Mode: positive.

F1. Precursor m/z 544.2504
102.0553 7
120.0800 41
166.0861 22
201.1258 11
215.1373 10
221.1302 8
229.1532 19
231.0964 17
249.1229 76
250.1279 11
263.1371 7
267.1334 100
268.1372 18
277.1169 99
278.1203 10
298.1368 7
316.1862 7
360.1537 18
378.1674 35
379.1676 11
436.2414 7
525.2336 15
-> Best ion formula, uncertain: C27H35N4O8+. The selected precursor is its M+1 isotope peak. (p = 0.61). RT 212 s.

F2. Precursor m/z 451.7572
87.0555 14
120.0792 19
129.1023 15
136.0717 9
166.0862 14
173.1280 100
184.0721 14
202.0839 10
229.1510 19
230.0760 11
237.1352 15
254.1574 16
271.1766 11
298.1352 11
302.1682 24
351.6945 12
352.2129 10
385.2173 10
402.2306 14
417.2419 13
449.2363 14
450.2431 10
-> By mass alone: 129.1023 C6H13N2O+, 87.0555 C3H7N2O+. RT 222 s.

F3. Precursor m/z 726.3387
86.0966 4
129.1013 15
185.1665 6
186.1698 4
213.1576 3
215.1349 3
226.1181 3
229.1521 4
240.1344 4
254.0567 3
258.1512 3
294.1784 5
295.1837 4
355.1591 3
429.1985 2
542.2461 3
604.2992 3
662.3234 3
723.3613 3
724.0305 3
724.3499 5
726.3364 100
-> Mass differences fit CH2O2 + H2O to 662.3234. By mass alone: 86.0966 C5H12N+. Often a marker: 86.0966 (leucine or isoleucine immonium); isomers are possible. RT 223 s.

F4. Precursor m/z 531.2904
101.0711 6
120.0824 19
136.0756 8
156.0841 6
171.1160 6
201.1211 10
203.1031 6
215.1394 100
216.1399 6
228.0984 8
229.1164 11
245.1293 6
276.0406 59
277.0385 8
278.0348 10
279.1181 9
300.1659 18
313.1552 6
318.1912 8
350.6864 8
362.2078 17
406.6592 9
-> By mass alone: 171.1160 C13H15+, 101.0711 C4H9N2O+. RT 224 s.

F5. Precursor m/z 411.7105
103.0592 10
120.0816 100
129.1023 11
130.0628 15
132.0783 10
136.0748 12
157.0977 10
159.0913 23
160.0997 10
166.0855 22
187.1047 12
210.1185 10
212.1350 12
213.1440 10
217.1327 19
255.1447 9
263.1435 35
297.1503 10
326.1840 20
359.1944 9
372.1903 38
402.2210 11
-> By mass alone: 159.0913 C10H11N2+, 129.1023 C6H13N2O+, 120.0816 C8H10N+. Often a marker: 159.0913 (tryptophan immonium), 120.0816 (phenylalanine immonium); isomers are possible. RT 235 s.

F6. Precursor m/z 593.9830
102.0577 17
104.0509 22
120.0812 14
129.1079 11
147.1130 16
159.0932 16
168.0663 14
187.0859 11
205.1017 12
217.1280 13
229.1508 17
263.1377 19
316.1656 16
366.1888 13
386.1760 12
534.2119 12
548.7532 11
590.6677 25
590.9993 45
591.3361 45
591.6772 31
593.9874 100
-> By mass alone: 120.0812 C8H10N+. Often a marker: 120.0812 (phenylalanine immonium); isomers are possible. RT 235 s.

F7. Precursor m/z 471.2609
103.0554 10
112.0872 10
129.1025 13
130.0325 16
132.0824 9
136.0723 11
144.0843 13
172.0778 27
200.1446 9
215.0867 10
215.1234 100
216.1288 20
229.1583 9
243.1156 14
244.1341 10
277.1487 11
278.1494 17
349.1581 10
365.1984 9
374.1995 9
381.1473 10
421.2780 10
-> By mass alone: 129.1025 C6H13N2O+. RT 244 s.

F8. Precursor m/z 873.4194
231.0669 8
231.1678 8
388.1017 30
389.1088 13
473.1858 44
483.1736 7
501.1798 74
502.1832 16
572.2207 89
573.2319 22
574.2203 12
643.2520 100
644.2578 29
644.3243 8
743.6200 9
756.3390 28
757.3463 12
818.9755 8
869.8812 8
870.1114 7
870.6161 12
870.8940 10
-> Unknown. RT 252 s.

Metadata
Organism or sample type: Homo sapiens
Instrument: maXis
Clinical group: cystic fibrosis
Method: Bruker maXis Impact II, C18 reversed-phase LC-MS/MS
Material: sputum
Extract: ethyl acetate and methanol
Dataset: Longitudinal CF Sputum Samples
